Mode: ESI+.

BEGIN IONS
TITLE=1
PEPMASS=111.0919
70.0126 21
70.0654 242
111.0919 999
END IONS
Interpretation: Composition C6H11N2+; not identified further. This scan alone may not settle the call. Retention 4.3 min. CE 30.
Peak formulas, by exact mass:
70.0654 C4H8N+ loss of C2H3N
111.0919 C6H11N2+ (precursor)

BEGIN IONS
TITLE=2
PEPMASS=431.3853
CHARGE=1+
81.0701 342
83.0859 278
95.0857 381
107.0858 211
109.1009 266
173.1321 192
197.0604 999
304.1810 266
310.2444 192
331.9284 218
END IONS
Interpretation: Ion formula probably C24H51N2O4+. This scan alone may not settle the call. Retention 4.3 min. CE 30.
Peak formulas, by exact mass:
81.0701 C6H9+
83.0859 C6H11+
95.0857 C7H11+
107.0858 C8H11+
109.1009 C8H13+
173.1321 C13H17+

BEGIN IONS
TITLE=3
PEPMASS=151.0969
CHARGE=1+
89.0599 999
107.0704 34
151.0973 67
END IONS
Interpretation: Ion C6H15O4+, likely [M+H]+ of C6H14O4; structure open. Retention 4.3 min. CE 30.
Chance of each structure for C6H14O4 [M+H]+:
Triethylene glycol, OCCOCCOCCO (41%)
something else (59%)
Peak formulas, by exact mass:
89.0599 C4H9O2+ loss of C2H6O2
151.0973 C6H15O4+ (precursor)

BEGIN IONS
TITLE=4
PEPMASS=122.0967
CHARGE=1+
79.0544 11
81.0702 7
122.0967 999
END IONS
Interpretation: Composition C8H12N+; not identified further. This scan alone may not settle the call. Retention 4.3 min. CE 30.
Peak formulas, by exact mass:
79.0544 C6H7+ loss of C2H5N
81.0702 C6H9+ loss of C2H3N
122.0967 C8H12N+ (precursor)

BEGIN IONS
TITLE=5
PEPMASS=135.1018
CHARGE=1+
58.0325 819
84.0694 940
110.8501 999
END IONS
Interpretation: Ion formula probably C6H15O3+. Much of the strong signal is not assigned to this ion. Retention 4.3 min. CE 30.

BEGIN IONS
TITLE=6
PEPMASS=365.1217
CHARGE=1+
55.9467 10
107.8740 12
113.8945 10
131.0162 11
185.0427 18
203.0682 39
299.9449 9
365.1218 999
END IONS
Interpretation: Ion formula probably C16H22NaO8+. Retention 4.3 min. CE 30.
Peak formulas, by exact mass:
185.0427 C6H10NaO5+
203.0682 C10H12NaO3+
365.1218 C16H22NaO8+ (precursor)

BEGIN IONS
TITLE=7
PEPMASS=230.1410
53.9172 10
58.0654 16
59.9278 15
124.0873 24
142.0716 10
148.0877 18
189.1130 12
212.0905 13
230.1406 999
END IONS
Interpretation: Composition C12H16N5+; not identified further. This scan alone may not settle the call. Retention 4.3 min. CE 30.
Peak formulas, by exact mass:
58.0654 C3H8N+
124.0873 C6H10N3+
148.0877 C8H10N3+ loss of C4H6N2
189.1130 C10H13N4+ loss of C2H3N
230.1406 C12H16N5+ (precursor)

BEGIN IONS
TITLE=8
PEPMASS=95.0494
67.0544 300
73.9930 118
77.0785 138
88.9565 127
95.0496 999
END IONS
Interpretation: Ion formula probably C6H7O+. Retention 4.3 min. CE 30.

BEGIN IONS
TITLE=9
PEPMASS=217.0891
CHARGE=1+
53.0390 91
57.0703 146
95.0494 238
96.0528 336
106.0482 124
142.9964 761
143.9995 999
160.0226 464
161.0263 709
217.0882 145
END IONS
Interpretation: Reads as magnesium adduct ion (MgC4H16N3O4Na+). Retention 4.3 min. CE 30.

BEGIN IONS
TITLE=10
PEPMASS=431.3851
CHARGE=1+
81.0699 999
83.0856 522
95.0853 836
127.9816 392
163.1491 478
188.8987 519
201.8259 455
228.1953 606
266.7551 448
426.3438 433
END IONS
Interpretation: Ion formula probably C24H51N2O4+. This scan alone may not settle the call. Retention 4.3 min. CE 30.

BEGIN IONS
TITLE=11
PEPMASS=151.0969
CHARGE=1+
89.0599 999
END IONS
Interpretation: [M+H]+ of C6H14O4, probably Triethylene glycol, OCCOCCOCCO. Likely class: Organooxygen compounds. Retention 4.3 min. CE 30.
Chance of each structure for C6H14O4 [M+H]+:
Triethylene glycol, OCCOCCOCCO (81%)
something else (19%)
Peak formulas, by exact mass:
89.0599 C4H9O2+ loss of C2H6O2

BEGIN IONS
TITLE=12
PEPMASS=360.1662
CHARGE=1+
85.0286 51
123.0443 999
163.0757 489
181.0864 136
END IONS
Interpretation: Tentatively CC(=O)CCc1ccc(OC2OC(CO)C(O)C(O)C2O)c(O)c1 or a related isomer (C16H22O8, [M+NH4]+). Retention 4.4 min. CE 30.
Chance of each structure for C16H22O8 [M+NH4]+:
Myzodendrone, CC(=O)CCc1ccc(O)c(OC2OC(CO)C(O)C(O)C2O)c1 (16%)
CC(=O)CCc1ccc(OC2OC(CO)C(O)C(O)C2O)c(O)c1 (8%)
something else (76%)
Peak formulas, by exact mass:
85.0286 C4H5O2+
123.0443 C7H7O2+
163.0757 C10H11O2+
181.0864 C10H13O3+

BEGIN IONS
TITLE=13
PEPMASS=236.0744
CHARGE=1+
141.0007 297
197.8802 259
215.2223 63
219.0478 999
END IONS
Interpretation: [M+NH4]+ of C12H10O2S, probably Diphenylsulfone, O=S(=O)(c1ccccc1)c1ccccc1. This scan alone may not settle the call. Retention 4.4 min. CE 30.
Chance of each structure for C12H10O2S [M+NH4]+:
Diphenylsulfone, O=S(=O)(c1ccccc1)c1ccccc1 (89%)
something else (11%)
Peak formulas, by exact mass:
141.0007 C6H5O2S+ loss of C6H9N
219.0478 C12H11O2S+ loss of NH3

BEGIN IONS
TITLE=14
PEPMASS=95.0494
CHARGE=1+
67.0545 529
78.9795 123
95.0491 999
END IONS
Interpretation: Composition C6H7O+; not identified further. This scan alone may not settle the call. Retention 4.4 min. CE 30.
Peak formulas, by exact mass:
67.0545 C5H7+ loss of CO
95.0491 C6H7O+ (precursor)

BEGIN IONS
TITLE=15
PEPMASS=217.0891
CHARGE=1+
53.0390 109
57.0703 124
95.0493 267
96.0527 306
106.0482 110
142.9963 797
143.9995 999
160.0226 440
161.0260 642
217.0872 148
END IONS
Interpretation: Reads as magnesium adduct ion (MgC4H16N3O4Na+). Retention 4.4 min. CE 30.

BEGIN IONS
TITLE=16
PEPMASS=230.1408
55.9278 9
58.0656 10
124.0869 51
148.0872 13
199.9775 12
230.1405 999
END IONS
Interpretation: Composition C12H16N5+; not identified further. This scan alone may not settle the call. Retention 4.4 min. CE 30.
Peak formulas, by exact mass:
58.0656 C3H8N+
124.0869 C6H10N3+
148.0872 C8H10N3+ loss of C4H6N2
230.1405 C12H16N5+ (precursor)

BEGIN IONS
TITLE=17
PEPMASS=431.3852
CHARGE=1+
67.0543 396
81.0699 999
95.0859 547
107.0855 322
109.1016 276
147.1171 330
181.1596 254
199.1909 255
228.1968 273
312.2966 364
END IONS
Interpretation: Ion formula probably C24H51N2O4+. This scan alone may not settle the call. Retention 4.4 min. CE 30.
Peak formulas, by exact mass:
67.0543 C5H7+
81.0699 C6H9+
95.0859 C7H11+
107.0855 C8H11+
109.1016 C8H13+
147.1171 C11H15+
181.1596 C12H21O+
228.1968 C13H26NO2+

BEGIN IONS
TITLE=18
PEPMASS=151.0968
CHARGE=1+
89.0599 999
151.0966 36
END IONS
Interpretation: Ion C6H15O4+, likely [M+H]+ of C6H14O4; structure open. Retention 4.4 min. CE 30.
Chance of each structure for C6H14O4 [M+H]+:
Triethylene glycol, OCCOCCOCCO (41%)
something else (59%)
Peak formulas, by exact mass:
89.0599 C4H9O2+ loss of C2H6O2
151.0966 C6H15O4+ (precursor)

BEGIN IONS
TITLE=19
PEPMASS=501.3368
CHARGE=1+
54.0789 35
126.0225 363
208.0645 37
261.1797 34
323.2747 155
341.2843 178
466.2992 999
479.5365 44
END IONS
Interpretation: [M+NH4]+ of C26H45NO5S; best candidate, uncertain: Taurolithocholic acid, CC(CCC(=O)NCCS(=O)(=O)O)C1CCC2C3CCC4CC(O)CCC4(C)C3CCC12C. Likely class: Steroids and steroid derivatives. Retention 4.4 min. CE 30.
Chance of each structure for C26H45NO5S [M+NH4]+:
Taurolithocholic acid, CC(CCC(=O)NCCS(=O)(=O)O)C1CCC2C3CCC4CC(O)CCC4(C)C3CCC12C (60%)
something else (40%)
Peak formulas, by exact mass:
126.0225 C2H8NO3S+
323.2747 C24H35+
341.2843 C24H37O+
466.2992 C26H44NO4S+ loss of H2O + NH3

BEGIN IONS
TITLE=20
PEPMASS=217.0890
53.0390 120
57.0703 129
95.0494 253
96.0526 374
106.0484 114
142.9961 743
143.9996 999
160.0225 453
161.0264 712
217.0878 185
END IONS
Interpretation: Reads as magnesium adduct ion (MgC4H16N3O4Na+). Retention 4.4 min. CE 30.

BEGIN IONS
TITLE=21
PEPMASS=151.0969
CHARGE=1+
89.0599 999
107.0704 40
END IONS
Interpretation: Ion C6H15O4+, likely [M+H]+ of C6H14O4; structure open. Retention 4.5 min. CE 30.
Chance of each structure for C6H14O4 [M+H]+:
Triethylene glycol, OCCOCCOCCO (41%)
something else (59%)
Peak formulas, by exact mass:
89.0599 C4H9O2+ loss of C2H6O2

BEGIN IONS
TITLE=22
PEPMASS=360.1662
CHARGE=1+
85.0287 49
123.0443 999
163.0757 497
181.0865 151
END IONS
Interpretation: Tentatively CC(=O)CCc1ccc(OC2OC(CO)C(O)C(O)C2O)c(O)c1 or a related isomer (C16H22O8, [M+NH4]+). Retention 4.5 min. CE 30.
Chance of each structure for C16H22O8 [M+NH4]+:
Myzodendrone, CC(=O)CCc1ccc(O)c(OC2OC(CO)C(O)C(O)C2O)c1 (16%)
CC(=O)CCc1ccc(OC2OC(CO)C(O)C(O)C2O)c(O)c1 (8%)
something else (76%)
Peak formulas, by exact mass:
85.0287 C4H5O2+
123.0443 C7H7O2+
163.0757 C10H11O2+
181.0865 C10H13O3+

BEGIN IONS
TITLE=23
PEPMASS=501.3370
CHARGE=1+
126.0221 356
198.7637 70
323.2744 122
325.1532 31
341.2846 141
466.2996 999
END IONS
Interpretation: [M+NH4]+ of C26H45NO5S; best candidate, uncertain: Taurolithocholic acid, CC(CCC(=O)NCCS(=O)(=O)O)C1CCC2C3CCC4CC(O)CCC4(C)C3CCC12C. Likely class: Steroids and steroid derivatives. Retention 4.5 min. CE 30.
Chance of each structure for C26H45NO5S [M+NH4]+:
Taurolithocholic acid, CC(CCC(=O)NCCS(=O)(=O)O)C1CCC2C3CCC4CC(O)CCC4(C)C3CCC12C (59%)
something else (41%)
Peak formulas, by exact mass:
126.0221 C2H8NO3S+
323.2744 C24H35+
341.2846 C24H37O+
466.2996 C26H44NO4S+ loss of H2O + NH3

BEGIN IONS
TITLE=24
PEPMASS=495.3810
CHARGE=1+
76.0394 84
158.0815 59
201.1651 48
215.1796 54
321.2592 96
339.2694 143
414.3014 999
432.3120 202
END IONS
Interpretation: Ion C28H51N2O5+, likely [M+NH4]+ of C28H47NO5; structure open. Retention 4.5 min. CE 30.
Chance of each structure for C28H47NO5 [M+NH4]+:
CCOC(=O)CNC(=O)CCC(C)C1CCC2C3CCC4CC(O)CCC4(C)C3CC(O)C12C (6%)
CCOC(=O)CNC(=O)CCC(C)C1CCC2C3C(O)CC4CC(O)CCC4(C)C3CCC12C (6%)
CCOC1CCC2(C)C(C1)CC(O)C1C2CCC2(C)C(C(C)CCC(=O)NCC(=O)O)CCC12 (in silico) (3%)
something else (85%)
Peak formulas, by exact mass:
76.0394 C2H6NO2+
158.0815 C7H12NO3+
201.1651 C15H21+
215.1796 C16H23+
414.3014 C26H40NO3+ loss of C2H11NO2
432.3120 C26H42NO4+ loss of C2H9NO

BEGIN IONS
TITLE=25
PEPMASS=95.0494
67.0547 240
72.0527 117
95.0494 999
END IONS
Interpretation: Composition C6H7O+; not identified further. This scan alone may not settle the call. Retention 4.5 min. CE 30.
Peak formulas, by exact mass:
67.0547 C5H7+ loss of CO
95.0494 C6H7O+ (precursor)

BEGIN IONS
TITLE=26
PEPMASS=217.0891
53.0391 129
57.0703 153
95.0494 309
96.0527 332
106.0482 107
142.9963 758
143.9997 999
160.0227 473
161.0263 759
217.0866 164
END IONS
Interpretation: Reads as magnesium adduct ion (MgC4H16N3O4Na+). Retention 4.5 min. CE 30.

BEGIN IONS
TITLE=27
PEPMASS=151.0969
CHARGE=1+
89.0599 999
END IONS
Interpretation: Ion C6H15O4+, likely [M+H]+ of C6H14O4; structure open. Retention 4.5 min. CE 30.
Chance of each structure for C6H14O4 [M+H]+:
Triethylene glycol, OCCOCCOCCO (41%)
something else (59%)
Peak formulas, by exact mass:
89.0599 C4H9O2+ loss of C2H6O2

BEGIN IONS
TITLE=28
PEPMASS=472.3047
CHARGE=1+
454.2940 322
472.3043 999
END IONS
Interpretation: Likely Glycoursodeoxycholic acid, CC(CCC(=O)NCC(=O)O)C1CCC2C3C(O)CC4CC(O)CCC4(C)C3CCC12C or a close isomer (C26H43NO5, [M+Na]+). Likely class: Steroids and steroid derivatives. Retention 4.5 min. CE 30.
Chance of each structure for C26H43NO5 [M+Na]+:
Glycoursodeoxycholic acid, CC(CCC(=O)NCC(=O)O)C1CCC2C3C(O)CC4CC(O)CCC4(C)C3CCC12C (28%)
glycodeoxycholic acid, CC(CCC(=O)NCC(=O)O)C1CCC2C3CCC4CC(O)CCC4(C)C3CC(O)C12C (11%)
Glycohyodeoxycholic acid, CC(CCC(=O)NCC(=O)O)C1CCC2C3CC(O)C4CC(O)CCC4(C)C3CCC12C (5%)
something else (56%)
Peak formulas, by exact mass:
454.2940 C26H41NNaO4+ loss of H2O
472.3043 C26H43NNaO5+ (precursor)

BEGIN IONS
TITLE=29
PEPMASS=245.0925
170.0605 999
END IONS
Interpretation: Ion formula probably C13H13N2O3+. Retention 4.5 min. CE 30.
Peak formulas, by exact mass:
170.0605 C11H8NO+ loss of C2H5NO2

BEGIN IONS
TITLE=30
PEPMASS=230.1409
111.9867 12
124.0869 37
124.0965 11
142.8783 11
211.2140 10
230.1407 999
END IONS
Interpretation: Composition C12H16N5+; not identified further. This scan alone may not settle the call. Retention 4.6 min. CE 30.

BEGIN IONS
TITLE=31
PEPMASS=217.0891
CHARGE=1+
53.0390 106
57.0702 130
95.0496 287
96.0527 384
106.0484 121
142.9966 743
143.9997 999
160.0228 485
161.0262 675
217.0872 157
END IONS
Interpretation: Reads as magnesium adduct ion (MgC4H16N3O4Na+). Retention 4.6 min. CE 30.

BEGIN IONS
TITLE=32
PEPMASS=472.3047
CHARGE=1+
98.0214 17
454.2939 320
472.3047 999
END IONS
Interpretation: Likely Glycoursodeoxycholic acid, CC(CCC(=O)NCC(=O)O)C1CCC2C3C(O)CC4CC(O)CCC4(C)C3CCC12C or a close isomer (C26H43NO5, [M+Na]+). Retention 4.6 min. CE 30.
Chance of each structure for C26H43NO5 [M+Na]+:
Glycoursodeoxycholic acid, CC(CCC(=O)NCC(=O)O)C1CCC2C3C(O)CC4CC(O)CCC4(C)C3CCC12C (28%)
glycodeoxycholic acid, CC(CCC(=O)NCC(=O)O)C1CCC2C3CCC4CC(O)CCC4(C)C3CC(O)C12C (11%)
Glycohyodeoxycholic acid, CC(CCC(=O)NCC(=O)O)C1CCC2C3CC(O)C4CC(O)CCC4(C)C3CCC12C (5%)
something else (56%)
Peak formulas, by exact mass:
98.0214 C2H5NNaO2+
454.2939 C26H41NNaO4+ loss of H2O
472.3047 C26H43NNaO5+ (precursor)

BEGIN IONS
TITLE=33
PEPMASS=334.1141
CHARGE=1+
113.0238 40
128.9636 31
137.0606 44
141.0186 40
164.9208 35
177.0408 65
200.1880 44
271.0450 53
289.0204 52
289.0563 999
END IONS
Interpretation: Tentative formulas, best first: C13H20NO9+, score 0.90. Under C13H20NO9+: main product ions: 289.0563 C11H13O9+, 271.0450 C11H11O8+, 141.0186 C6H5O4+, 137.0606 C8H9O2+. Precursor loses C2H7N to 289.0563. Retention 4.6 min. CE 30.

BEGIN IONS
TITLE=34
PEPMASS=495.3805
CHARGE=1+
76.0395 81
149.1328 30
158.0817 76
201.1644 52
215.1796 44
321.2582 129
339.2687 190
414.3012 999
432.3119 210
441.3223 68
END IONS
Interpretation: Ion C28H51N2O5+, likely [M+NH4]+ of C28H47NO5; structure open. Retention 4.6 min. CE 30.
Chance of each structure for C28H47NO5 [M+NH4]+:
CCOC(=O)CNC(=O)CCC(C)C1CCC2C3CCC4CC(O)CCC4(C)C3CC(O)C12C (6%)
CCOC(=O)CNC(=O)CCC(C)C1CCC2C3C(O)CC4CC(O)CCC4(C)C3CCC12C (6%)
CCOC1CCC2(C)C(C1)CC(O)C1C2CCC2(C)C(C(C)CCC(=O)NCC(=O)O)CCC12 (in silico) (3%)
something else (85%)
Peak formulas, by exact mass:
76.0395 C2H6NO2+
158.0817 C7H12NO3+
201.1644 C15H21+
215.1796 C16H23+
414.3012 C26H40NO3+ loss of C2H11NO2
432.3119 C26H42NO4+ loss of C2H9NO

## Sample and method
Organism or sample type: Homo sapiens
Acquired on: Thermo Q Exactive Plus Orbitrap
Run details: time: time point 5; material: jejunum lumen supernatant; method: HILIC, positive mode; factor: Time point 5
Study: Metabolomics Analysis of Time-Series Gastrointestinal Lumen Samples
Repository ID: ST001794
